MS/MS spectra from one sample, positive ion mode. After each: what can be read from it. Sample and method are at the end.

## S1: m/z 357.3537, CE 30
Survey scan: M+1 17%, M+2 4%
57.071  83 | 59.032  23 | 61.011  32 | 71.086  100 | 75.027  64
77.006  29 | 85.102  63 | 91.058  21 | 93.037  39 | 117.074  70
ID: Fragments with one fitting formula: 85.102 C6H13+, 71.086 C5H11+. Formula: undetermined. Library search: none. Observed at 28.1 min.

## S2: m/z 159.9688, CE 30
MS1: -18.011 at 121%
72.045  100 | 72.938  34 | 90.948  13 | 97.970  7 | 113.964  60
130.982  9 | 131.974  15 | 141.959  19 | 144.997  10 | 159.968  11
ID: Likely inorganic or metal-containing ion. This scan alone may not settle the call. Observed at 28.1 min.

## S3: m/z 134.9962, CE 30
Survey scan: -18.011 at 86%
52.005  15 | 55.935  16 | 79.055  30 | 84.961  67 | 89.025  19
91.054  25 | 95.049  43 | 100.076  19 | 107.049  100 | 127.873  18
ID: Formula: undetermined. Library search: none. Observed at 28.1 min.

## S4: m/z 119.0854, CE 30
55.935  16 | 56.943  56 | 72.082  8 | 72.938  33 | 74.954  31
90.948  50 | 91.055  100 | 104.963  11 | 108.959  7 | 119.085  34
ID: Composition C9H11+; not identified further. May be an in-source fragment. The spectrum may be mixed. Observed at 28.1 min.

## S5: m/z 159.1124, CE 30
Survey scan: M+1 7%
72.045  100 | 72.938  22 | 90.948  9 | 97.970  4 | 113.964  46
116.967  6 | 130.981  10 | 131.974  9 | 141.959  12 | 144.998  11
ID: C7H15N2O2+; most likely C7H14N2O2 as [M+H]+. No structure assigned. Observed at 28.1 min.

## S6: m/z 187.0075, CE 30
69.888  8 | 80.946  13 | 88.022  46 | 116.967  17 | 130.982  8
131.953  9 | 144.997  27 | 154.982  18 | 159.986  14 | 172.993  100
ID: Formula: undetermined. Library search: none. The spectrum may be mixed. Observed at 28.1 min.

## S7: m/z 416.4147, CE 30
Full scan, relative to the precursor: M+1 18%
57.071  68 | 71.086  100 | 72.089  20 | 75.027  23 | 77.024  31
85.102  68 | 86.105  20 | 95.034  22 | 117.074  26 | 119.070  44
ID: Fragments with one fitting formula: 119.070 C5H11O3+, 85.102 C6H13+, 77.024 C2H5O3+, 71.086 C5H11+. Formula: undetermined. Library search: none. Observed at 28.1 min.

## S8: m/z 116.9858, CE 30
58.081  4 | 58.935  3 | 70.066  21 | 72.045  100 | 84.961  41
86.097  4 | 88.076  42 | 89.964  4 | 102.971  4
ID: Losses from the precursor: CH4O to 84.961. Formula: undetermined. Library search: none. The spectrum may be mixed. Observed at 28.1 min.

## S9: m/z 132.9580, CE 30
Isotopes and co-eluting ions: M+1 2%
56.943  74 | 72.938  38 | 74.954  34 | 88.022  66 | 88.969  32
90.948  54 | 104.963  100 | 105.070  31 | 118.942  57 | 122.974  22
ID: Likely inorganic or metal-containing ion. Observed at 28.1 min.

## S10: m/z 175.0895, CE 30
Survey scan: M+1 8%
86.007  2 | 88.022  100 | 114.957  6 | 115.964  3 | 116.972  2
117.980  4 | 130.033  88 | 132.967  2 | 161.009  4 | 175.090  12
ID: C7H15N2OS+; most likely C7H14N2OS as [M+H]+. No structure assigned. Observed at 28.1 min.
Fragment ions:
  m/z 88.022 C3H6NS+ (loss of C4H9NO)
  m/z 130.033 C5H8NOS+ (loss of C2H7N)
  m/z 175.090 precursor
Structure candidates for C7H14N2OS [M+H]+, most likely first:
  N,N-dimethylmorpholine-4-carbothioamide, CN(C)C(=S)N1CCOCC1 (0.36)
  none of these (0.64)

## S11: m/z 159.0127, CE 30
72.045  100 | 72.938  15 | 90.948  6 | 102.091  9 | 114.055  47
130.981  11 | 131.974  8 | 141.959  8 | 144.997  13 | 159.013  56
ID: Likely inorganic or metal-containing ion. This scan alone may not settle the call. Observed at 28.1 min.

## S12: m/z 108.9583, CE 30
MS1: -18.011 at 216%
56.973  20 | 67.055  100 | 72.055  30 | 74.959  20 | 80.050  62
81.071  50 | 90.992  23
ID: Formula: undetermined. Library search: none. Observed at 28.1 min.

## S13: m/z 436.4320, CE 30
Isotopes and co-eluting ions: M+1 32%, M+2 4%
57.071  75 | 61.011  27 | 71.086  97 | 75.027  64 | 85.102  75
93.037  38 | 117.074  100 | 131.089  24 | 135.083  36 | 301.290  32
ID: Fragments with one fitting formula: 85.102 C6H13+, 71.086 C5H11+. Formula: undetermined. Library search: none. Observed at 28.1 min.

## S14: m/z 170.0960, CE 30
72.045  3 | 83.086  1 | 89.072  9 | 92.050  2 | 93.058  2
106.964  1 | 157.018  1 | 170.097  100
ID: Composition C12H12N+; not identified further. Observed at 28.1 min.

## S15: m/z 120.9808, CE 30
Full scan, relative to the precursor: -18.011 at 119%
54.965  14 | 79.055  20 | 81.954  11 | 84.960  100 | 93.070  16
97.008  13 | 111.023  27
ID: Likely calcium adduct ion: CaC2H4NONa+. Observed at 28.1 min.

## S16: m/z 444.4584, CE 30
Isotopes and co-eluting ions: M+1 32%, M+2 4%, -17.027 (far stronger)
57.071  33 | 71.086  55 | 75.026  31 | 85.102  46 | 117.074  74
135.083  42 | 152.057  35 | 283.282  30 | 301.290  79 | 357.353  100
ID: Fragments with one fitting formula: 85.102 C6H13+, 71.086 C5H11+. Formula: undetermined. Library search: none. Observed at 28.2 min.

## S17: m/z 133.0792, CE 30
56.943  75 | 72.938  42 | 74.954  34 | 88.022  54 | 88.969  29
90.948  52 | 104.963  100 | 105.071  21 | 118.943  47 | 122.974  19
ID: Likely inorganic or metal-containing ion. The spectrum may be mixed. Observed at 28.2 min.

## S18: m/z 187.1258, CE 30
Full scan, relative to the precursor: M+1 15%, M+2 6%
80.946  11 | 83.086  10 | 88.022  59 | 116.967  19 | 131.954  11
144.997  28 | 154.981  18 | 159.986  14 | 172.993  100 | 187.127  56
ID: C9H19N2S+; most likely C9H18N2S as [M+H]+. No structure assigned. Much of the strong signal is not assigned to this ion. Observed at 28.2 min.

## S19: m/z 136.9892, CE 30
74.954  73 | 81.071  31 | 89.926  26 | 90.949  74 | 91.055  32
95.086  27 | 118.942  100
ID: Likely inorganic or metal-containing ion. Observed at 28.2 min.

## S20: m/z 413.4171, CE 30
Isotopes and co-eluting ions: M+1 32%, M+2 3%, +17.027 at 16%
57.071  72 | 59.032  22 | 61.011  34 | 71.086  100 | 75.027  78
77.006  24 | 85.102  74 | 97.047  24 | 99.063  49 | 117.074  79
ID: Fragments with one fitting formula: 85.102 C6H13+, 71.086 C5H11+. Formula: undetermined. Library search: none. Observed at 28.2 min.

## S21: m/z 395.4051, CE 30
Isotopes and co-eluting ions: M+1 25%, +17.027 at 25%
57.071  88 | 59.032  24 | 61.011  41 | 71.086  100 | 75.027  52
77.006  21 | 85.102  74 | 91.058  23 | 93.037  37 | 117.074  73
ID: Fragments with one fitting formula: 85.102 C6H13+, 71.086 C5H11+. Formula: undetermined. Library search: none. Observed at 28.2 min.

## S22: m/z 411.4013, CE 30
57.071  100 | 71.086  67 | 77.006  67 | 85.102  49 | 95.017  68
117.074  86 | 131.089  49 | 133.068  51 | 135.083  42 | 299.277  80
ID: Fragments with one fitting formula: 85.102 C6H13+, 71.086 C5H11+. Formula: undetermined. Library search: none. Observed at 28.2 min.

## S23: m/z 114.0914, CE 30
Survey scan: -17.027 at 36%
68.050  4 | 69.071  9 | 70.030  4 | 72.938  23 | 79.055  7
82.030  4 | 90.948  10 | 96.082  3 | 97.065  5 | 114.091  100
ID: Composition C6H12NO+; not identified further. Observed at 28.2 min.

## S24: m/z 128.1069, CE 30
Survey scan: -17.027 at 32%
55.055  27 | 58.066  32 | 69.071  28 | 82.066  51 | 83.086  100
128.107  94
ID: C7H14NO+; most likely C7H13NO as [M+H]+. No structure assigned. Observed at 28.2 min.
Fragment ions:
  m/z 55.055 C4H7+ (loss of C3H7NO)
  m/z 58.066 C3H8N+ (loss of C4H6O)
  m/z 69.071 C5H9+ (loss of C2H5NO)
  m/z 82.066 C5H8N+ (loss of C2H6O)
  m/z 83.086 C6H11+ (loss of CH3NO)
  m/z 128.107 precursor
Structure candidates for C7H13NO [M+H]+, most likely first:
  N-Cyclohexylformamide, O=CNC1CCCCC1 (0.30)
  Cyclohexanecarboxamide, NC(=O)C1CCCCC1 (0.06)
  4-ethyl-3-methylpyrrolidin-2-one, CCC1CNC(=O)C1C (0.03)
  none of these (0.61)

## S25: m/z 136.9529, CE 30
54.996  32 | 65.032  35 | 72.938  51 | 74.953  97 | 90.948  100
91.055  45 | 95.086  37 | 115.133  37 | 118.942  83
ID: Likely inorganic or metal-containing ion. Observed at 28.2 min.

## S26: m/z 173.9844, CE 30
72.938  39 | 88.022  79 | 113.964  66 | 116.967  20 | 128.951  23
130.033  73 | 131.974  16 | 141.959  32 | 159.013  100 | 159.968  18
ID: Likely inorganic or metal-containing ion. Observed at 28.2 min.

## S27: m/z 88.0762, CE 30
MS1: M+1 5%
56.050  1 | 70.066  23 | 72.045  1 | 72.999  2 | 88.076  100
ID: Composition C4H10NO+; not identified further. Observed at 28.2 min.
Fragment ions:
  m/z 56.050 C3H6N+ (loss of CH4O)
  m/z 70.066 C4H8N+ (loss of H2O)
  m/z 88.076 precursor
Structure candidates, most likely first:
  Diethanolamine, OCCNCCO as [M+H-H2O]+ (0.28)
  1,2-dimethylaziridin-2-ol, CN1CC1(C)O as [M+H]+ (0.05)
  2-(1-Aziridinyl)ethanol, OCCN1CC1 as [M+H]+ (0.04)
  none of these (0.63)

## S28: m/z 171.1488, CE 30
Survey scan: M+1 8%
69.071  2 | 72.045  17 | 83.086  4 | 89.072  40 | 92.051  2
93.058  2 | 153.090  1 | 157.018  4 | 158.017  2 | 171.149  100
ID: Tentatively 3-Cyclohexyl-1,1-dimethylurea, CN(C)C(=O)NC1CCCCC1 (C9H18N2O, [M+H]+). Observed at 28.2 min.
Fragment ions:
  m/z 69.071 C5H9+ (loss of C4H10N2O)
  m/z 72.045 C3H6NO+ (loss of C6H13N)
  m/z 83.086 C6H11+ (loss of C3H8N2O)
  m/z 89.072 C3H9N2O+ (loss of C6H10)
  m/z 92.051 C6H6N+ (loss of C3H13NO)
  m/z 171.149 precursor
Structure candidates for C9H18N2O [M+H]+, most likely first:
  3-Cyclohexyl-1,1-dimethylurea, CN(C)C(=O)NC1CCCCC1 (0.64)
  none of these (0.36)

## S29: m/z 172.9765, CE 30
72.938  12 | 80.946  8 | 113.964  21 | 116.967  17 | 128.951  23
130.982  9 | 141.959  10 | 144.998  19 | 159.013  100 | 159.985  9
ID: Likely inorganic or metal-containing ion. Observed at 28.2 min.

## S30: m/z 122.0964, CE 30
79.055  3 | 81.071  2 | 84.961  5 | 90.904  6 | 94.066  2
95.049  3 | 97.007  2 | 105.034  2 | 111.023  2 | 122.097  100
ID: Composition C8H12N+; not identified further. This scan alone may not settle the call. Observed at 28.2 min.

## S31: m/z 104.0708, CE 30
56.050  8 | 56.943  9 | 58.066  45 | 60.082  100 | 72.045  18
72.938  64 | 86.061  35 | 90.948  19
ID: C4H10NO2+; most likely C4H9NO2 as [M+H]+. No structure assigned. Observed at 28.2 min.
Fragment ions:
  m/z 56.050 C3H6N+ (loss of CH4O2)
  m/z 58.066 C3H8N+ (loss of CH2O2)
  m/z 60.082 C3H10N+ (loss of CO2)
  m/z 72.045 C3H6NO+ (loss of CH4O)
  m/z 86.061 C4H8NO+ (loss of H2O)

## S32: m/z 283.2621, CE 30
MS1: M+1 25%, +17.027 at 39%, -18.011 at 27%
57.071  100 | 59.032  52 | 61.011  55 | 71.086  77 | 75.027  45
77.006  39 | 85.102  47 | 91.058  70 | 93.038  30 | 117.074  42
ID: Composition C18H35O2+; not identified further. Much of the strong signal is not assigned to this ion. Observed at 28.3 min.

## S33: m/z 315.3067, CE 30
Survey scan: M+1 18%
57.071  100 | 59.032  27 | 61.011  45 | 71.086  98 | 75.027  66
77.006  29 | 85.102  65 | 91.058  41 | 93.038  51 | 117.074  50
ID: Fragments with one fitting formula: 85.102 C6H13+, 71.086 C5H11+. Formula: undetermined. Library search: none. Observed at 28.3 min.

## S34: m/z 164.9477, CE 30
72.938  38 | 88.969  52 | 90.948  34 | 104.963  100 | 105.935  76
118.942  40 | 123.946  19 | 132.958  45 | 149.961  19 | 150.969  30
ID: Likely iron adduct ion: FeC2H5O5+. Observed at 28.3 min.

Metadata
Species: Homo sapiens
MS platform: Agilent 6545 QTOF
Sample metadata: genotype: control (empty vector); extract: 80% methanol; material: breast cancer cells; strain: MDA-MB-231; chromatography: Reversed phase; Agilent InfityLab Poroshell 120 SB-C18 (100 x 2.1mm, 2.7um)
Data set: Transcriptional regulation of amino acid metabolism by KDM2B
